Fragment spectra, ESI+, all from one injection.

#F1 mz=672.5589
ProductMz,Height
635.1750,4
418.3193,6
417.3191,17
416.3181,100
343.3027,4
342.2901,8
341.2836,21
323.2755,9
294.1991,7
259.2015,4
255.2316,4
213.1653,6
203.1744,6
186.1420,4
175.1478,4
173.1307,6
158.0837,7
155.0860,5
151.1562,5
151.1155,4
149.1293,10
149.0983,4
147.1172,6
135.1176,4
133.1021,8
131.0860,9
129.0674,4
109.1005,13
Best ion formula, uncertain: C39H78NO5S+. (p = 0.59). RT = 572 s.
Annotated peaks: 109.1005 C8H13+; 131.0860 C10H11+; 147.1172 C11H15+; 155.0860 C12H11+; 175.1478 C13H19+; 323.2755 C21H39S+; 341.2836 C24H37O+; 343.3027 C21H43OS+; 416.3181 C23H46NO3S+

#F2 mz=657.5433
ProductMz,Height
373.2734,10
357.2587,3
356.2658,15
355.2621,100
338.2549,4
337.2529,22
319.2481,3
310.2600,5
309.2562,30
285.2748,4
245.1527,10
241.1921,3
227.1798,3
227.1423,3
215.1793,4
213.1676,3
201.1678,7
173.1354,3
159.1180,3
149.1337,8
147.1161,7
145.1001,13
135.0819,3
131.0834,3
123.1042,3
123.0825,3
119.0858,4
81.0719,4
C42H73O5+; most likely C42H72O5 as [M+H]+. No structure assigned. (p = 0.84). RT = 575 s.
Annotated peaks: 119.0858 C9H11+; 145.1001 C11H13+; 147.1161 C11H15+; 215.1793 C16H23+; 245.1527 C16H21O2+; 309.2562 C23H33+; 337.2529 C24H33O+; 355.2621 C24H35O2+; 373.2734 C24H37O3+
Chance of each structure for C42H72O5 [M+H]+: CCCCCCCCCCCCCCCCCC(=O)OC1CCC2(C)C(CCC3C2CC(=O)C2(C)C(C(C)CCC(=O)O)CCC32)C1 (in silico): 15%; CCCCCCC(O)CC=CCCCCCCCCOC(=O)CCC(C)C1CCC2C3CCC4CC(O)CCC4(C)C3CC(=O)C12C (in silico): 3%; something else: 82%

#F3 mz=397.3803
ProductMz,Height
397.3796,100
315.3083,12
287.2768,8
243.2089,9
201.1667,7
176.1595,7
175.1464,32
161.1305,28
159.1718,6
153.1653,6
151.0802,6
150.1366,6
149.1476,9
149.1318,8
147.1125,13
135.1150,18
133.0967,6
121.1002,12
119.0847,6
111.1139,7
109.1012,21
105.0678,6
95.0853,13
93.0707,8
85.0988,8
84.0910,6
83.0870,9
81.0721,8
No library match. No confident formula. By mass alone: 149.1318 C11H17+, 147.1125 C6H15N2O2+, 133.0967 C5H13N2O2+, 109.1012 C8H13+, 95.0853 C7H11+. RT = 593 s

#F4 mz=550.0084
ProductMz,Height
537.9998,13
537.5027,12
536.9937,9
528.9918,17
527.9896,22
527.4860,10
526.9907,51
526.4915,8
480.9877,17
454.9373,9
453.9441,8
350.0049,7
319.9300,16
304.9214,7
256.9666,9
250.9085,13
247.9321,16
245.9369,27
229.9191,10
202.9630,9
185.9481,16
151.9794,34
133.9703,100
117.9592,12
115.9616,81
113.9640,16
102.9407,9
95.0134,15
Reads as inorganic or metal-containing ion. (p = 0.80). RT = 778 s

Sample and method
Sample origin: Homo sapiens
Instrument: maXis
Study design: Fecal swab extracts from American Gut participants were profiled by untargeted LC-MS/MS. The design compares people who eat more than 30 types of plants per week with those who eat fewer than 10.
Sample metadata: material: feces (swab extract); extract: 90% ethanol-water
Study: AMG Veg 500 09222016
